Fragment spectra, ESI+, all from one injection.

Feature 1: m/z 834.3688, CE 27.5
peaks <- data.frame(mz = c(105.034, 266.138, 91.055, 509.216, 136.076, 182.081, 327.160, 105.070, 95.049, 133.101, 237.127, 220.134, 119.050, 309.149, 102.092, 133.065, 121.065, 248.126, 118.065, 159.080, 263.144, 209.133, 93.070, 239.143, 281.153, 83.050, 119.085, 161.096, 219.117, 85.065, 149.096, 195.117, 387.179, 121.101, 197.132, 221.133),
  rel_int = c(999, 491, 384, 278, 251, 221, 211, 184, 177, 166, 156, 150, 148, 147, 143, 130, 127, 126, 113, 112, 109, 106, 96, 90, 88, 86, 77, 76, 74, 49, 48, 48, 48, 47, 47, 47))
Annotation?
Tentatively CCC(C)C(=O)NC(c1ccccc1)C(O)C(=O)OC1CC2(O)C(OC(=O)c3ccccc3)C3C4(OC(C)=O)COC4CC(O)C3(C)C(=O)C(OC(C)=O)C(=C1C)C2(C)C or a related isomer (C45H55NO14, [M+H]+). Class: Prenol lipids.
Ranked candidates for C45H55NO14 [M+H]+: CCC(C)C(=O)NC(c1ccccc1)C(O)C(=O)OC1CC2(O)C(OC(=O)c3ccccc3)C3C4(OC(C)=O)COC4CC(O)C3(C)C(=O)C(OC(C)=O)C(=C1C)C2(C)C, p=0.07; CC(=O)OC1C(=O)C2(C)C(O)CC3OCC3(OC(C)=O)C2C(OC(=O)c2ccccc2)C2(O)CC(OC(=O)C(O)C(NC(=O)C(C)(C)C)c3ccccc3)C(C)=C1C2(C)C, p=0.04; none of these, p=0.89

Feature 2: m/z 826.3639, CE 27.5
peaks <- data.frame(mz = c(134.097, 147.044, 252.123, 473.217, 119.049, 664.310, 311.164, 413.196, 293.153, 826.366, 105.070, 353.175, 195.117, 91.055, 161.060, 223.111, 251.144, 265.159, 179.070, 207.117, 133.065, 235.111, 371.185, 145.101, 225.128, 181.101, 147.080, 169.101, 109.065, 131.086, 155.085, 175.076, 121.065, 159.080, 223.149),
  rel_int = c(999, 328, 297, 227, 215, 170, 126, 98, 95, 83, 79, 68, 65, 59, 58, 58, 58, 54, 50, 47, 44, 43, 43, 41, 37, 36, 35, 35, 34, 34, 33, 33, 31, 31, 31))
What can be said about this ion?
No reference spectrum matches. Formula: undetermined. Precursor loses C6H10O5 to 664.310. Fragments with one fitting formula: 134.097 C9H12N+, 105.070 C8H9+, 91.055 C7H7+.

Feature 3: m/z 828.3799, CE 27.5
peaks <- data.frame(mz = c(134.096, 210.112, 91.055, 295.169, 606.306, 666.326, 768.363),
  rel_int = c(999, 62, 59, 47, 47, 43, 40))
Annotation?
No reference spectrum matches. Formula: undetermined. Fragments with one fitting formula: 134.096 C9H12N+, 91.055 C7H7+.

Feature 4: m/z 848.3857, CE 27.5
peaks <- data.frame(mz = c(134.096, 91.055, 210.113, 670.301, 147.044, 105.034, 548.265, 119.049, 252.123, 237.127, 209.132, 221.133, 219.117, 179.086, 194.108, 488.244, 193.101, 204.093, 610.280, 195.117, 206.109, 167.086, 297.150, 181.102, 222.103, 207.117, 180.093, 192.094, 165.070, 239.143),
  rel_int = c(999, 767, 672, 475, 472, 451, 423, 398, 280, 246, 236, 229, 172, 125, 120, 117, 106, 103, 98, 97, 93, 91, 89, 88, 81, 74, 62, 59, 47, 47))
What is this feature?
Likely formula C46H57NO14 ([M+H]+, ion C46H58NO14+). Class: Prenol lipids.

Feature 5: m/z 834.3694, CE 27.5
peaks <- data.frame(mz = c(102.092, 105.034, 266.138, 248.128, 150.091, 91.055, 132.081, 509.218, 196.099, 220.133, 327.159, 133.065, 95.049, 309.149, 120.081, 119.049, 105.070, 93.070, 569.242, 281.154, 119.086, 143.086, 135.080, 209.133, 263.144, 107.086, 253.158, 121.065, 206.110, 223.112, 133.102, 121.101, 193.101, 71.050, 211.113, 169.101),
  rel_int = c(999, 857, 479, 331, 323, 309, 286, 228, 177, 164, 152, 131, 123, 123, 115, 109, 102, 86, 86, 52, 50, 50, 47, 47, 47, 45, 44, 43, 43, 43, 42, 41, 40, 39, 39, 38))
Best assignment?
Tentatively CCC(C)C(=O)NC(c1ccccc1)C(O)C(=O)OC1CC2(O)C(OC(=O)c3ccccc3)C3C4(OC(C)=O)COC4CC(O)C3(C)C(=O)C(OC(C)=O)C(=C1C)C2(C)C or a related isomer (C45H55NO14, [M+H]+). Class: Prenol lipids.
Ranked candidates for C45H55NO14 [M+H]+: CCC(C)C(=O)NC(c1ccccc1)C(O)C(=O)OC1CC2(O)C(OC(=O)c3ccccc3)C3C4(OC(C)=O)COC4CC(O)C3(C)C(=O)C(OC(C)=O)C(=C1C)C2(C)C, p=0.07; CC(=O)OC1C(=O)C2(C)C(O)CC3OCC3(OC(C)=O)C2C(OC(=O)c2ccccc2)C2(O)CC(OC(=O)C(O)C(NC(=O)C(C)(C)C)c3ccccc3)C(C)=C1C2(C)C, p=0.04; none of these, p=0.89

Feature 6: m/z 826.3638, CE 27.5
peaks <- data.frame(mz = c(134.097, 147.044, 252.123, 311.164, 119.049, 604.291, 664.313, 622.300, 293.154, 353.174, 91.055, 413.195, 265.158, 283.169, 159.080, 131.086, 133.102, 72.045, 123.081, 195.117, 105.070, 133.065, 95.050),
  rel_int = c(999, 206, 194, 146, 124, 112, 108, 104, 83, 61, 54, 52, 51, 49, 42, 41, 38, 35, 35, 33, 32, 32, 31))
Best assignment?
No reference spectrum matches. Formula: undetermined. Precursor loses C6H10O5 to 664.313. Fragments with one fitting formula: 134.097 C9H12N+, 91.055 C7H7+.

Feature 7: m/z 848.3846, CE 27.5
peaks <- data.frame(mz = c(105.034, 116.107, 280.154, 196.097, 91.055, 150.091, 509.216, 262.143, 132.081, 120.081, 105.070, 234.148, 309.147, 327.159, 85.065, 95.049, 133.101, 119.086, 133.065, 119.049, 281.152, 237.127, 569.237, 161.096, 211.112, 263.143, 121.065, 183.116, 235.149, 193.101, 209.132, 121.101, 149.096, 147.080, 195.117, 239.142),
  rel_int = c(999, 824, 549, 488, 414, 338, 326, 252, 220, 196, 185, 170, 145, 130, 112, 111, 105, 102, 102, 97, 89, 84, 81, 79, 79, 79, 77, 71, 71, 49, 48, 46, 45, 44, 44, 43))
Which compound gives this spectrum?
Fragment formulas: 280.154 C15H22NO4+, 196.097 C10H14NO3+, 116.107 C6H14NO+, 105.034 C7H5O+. [M+H]+ of C46H57NO14; probably Taxol C, CCCCCC(=O)NC(c1ccccc1)C(O)C(=O)OC1CC2(O)C(OC(=O)c3ccccc3)C3C4(OC(C)=O)COC4CC(O)C3(C)C(=O)C(OC(C)=O)C(=C1C)C2(C)C or a near isomer. Class: Prenol lipids.
Ranked candidates for C46H57NO14 [M+H]+: CCCCC(=O)N(C)C(c1ccccc1)C(O)C(=O)OC1CC2(O)C(OC(=O)c3ccccc3)C3C4(OC(C)=O)COC4CC(O)C3(C)C(=O)C(OC(C)=O)C(=C1C)C2(C)C (in silico), p=0.12; Taxol C, CCCCCC(=O)NC(c1ccccc1)C(O)C(=O)OC1CC2(O)C(OC(=O)c3ccccc3)C3C4(OC(C)=O)COC4CC(O)C3(C)C(=O)C(OC(C)=O)C(=C1C)C2(C)C, p=0.05; CC(=O)OC1C(=O)C2(C)C(O)CC3OCC3(OC(C)=O)C2C(OC(=O)c2ccccc2)C2(O)CC(OC(=O)C(O)C(NC(=O)CC(C)(C)C)c3ccccc3)C(C)=C1C2(C)C, p=0.03; none of these, p=0.80

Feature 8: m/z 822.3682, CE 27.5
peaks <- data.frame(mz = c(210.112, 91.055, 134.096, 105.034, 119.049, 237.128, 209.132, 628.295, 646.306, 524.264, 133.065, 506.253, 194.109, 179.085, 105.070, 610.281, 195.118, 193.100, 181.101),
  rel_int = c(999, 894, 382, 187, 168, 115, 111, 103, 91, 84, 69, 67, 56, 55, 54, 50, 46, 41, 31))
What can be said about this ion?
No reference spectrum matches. Formula: undetermined. Fragments with one fitting formula: 134.096 C9H12N+, 105.070 C8H9+, 91.055 C7H7+. Commonly read as 91.055 (benzyl or tropylium), though other structures fit.

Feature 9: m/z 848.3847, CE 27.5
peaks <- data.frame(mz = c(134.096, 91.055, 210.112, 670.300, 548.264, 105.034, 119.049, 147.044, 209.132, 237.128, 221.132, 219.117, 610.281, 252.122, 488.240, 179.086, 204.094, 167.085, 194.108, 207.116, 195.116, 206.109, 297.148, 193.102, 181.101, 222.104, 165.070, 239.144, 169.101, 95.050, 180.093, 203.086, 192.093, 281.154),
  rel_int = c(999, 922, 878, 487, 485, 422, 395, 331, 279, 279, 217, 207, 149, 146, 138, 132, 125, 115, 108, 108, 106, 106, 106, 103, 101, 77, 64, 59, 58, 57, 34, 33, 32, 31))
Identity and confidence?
Likely formula C46H57NO14 ([M+H]+, ion C46H58NO14+). Class: Prenol lipids.

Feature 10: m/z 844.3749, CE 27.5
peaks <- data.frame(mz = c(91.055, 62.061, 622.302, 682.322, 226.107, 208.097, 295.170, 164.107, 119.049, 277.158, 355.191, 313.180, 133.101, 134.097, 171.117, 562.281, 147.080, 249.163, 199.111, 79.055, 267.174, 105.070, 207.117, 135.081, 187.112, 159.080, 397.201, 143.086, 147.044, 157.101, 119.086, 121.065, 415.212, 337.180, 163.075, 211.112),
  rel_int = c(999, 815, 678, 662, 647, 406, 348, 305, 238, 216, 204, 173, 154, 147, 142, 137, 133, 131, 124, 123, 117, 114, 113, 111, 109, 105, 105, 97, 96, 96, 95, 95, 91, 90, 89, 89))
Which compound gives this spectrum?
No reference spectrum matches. Formula: undetermined. Precursor loses C6H10O5 to 682.322. Fragments with one fitting formula: 171.117 C13H15+, 164.107 C10H14NO+, 147.080 C10H11O+, 134.097 C9H12N+, 133.101 C10H13+.

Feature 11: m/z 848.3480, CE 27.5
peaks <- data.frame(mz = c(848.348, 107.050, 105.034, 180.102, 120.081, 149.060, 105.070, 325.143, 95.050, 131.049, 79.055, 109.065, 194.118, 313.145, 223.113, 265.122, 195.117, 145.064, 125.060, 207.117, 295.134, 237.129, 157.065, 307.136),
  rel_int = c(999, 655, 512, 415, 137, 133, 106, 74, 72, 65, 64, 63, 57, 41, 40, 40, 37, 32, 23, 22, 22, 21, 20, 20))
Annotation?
Best ion formula, uncertain: C45H54NO15+.

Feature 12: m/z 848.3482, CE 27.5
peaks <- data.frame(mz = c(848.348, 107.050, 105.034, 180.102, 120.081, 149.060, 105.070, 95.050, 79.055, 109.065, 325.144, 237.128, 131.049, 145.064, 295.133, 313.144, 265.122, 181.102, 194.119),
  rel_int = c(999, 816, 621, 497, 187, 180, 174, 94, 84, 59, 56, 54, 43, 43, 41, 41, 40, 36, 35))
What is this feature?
Fragments: 107.050 C7H7O+, 105.034 C7H5O+. Best ion formula, uncertain: C45H54NO15+.

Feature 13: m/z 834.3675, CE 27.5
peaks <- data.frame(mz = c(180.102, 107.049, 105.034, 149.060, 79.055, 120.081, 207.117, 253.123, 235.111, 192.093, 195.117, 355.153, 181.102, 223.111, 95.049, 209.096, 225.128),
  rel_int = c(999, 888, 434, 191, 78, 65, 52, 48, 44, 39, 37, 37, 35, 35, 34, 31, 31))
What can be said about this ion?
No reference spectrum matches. Formula: undetermined. Fragments with one fitting formula: 120.081 C8H10N+, 107.049 C7H7O+.

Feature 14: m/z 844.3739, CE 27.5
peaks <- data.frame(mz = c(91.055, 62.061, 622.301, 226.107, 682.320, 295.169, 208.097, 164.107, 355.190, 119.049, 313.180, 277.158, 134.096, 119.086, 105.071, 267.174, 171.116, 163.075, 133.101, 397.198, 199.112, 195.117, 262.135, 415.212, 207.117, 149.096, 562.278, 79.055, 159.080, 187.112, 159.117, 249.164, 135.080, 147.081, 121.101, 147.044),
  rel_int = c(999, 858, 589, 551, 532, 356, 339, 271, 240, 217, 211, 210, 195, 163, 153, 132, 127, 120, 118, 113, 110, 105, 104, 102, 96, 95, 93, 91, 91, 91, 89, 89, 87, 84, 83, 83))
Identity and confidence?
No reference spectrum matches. Formula: undetermined. Precursor loses C6H10O5 to 682.320. Fragments with one fitting formula: 164.107 C10H14NO+, 134.096 C9H12N+, 133.101 C10H13+, 119.086 C9H11+, 91.055 C7H7+. Commonly read as 91.055 (benzyl or tropylium), though other structures fit.

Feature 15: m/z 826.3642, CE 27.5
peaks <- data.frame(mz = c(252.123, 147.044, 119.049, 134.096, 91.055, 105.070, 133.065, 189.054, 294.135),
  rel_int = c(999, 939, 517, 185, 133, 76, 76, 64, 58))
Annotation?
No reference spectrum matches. Formula: undetermined. Fragments with one fitting formula: 134.096 C9H12N+, 105.070 C8H9+, 91.055 C7H7+.

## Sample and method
Organism listed for the study: Taxus wallichiana var. chinensis
MS platform: Q Exactive
Title: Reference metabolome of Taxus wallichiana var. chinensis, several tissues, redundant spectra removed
